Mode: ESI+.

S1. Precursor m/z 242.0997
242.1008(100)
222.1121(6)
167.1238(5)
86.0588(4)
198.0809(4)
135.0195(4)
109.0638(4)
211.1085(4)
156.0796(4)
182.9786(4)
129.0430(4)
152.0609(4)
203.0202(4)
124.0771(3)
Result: The ion is C9H17NNaO5+. Another ion of the same compound would help confirm this. Retention time: 0.7 min.

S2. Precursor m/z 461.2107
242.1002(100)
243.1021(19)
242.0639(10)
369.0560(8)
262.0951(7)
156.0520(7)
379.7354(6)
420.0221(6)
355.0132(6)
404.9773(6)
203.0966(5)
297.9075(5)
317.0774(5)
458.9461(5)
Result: Tentative composition C18H34N2NaO10+. A better scan would help confirm this. Estimated probability 0.89. Retention time: 0.7 min.

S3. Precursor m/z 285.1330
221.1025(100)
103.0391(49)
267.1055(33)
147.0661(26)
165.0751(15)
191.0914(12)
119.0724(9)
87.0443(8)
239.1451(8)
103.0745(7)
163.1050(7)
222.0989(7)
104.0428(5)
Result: Small ions: 103.0391 C4H7O3+, 87.0443 C4H7O2+. Retention time: 1.6 min.

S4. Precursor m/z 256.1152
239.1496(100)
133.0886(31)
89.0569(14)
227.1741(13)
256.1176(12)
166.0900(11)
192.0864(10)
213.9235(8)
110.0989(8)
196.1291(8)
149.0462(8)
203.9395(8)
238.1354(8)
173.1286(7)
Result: Small ions: 149.0462 C6H5N4O+. Retention time: 1.6 min.

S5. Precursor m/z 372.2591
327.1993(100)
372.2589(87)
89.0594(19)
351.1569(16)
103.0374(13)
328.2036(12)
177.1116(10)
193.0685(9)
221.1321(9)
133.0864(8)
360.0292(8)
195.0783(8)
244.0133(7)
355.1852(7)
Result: Small ions: 89.0594 C4H9O2+. Retention time: 2.2 min.

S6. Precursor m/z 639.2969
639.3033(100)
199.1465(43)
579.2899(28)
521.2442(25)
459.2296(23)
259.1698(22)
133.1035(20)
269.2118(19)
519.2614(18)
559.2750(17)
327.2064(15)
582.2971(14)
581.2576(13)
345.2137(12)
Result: Tentative composition C30H48NaO13+. A better scan would help confirm this. Retention time: 5.2 min.

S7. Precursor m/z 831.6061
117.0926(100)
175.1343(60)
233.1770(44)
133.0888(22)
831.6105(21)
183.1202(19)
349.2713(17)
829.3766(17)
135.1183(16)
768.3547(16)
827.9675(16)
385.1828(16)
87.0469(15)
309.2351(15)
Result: The ion is C42H87O15+. A better scan would help confirm this. Much of the strong signal is not assigned to this ion. Retention time: 6.0 min.

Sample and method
Source: Homo sapiens
Acquired on: maXis
Study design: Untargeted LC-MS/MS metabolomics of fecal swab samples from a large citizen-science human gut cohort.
Material: feces
Extract: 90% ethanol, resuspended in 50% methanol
Clinical group: healthy
Dataset: AmericanGut3K dataset
Accession: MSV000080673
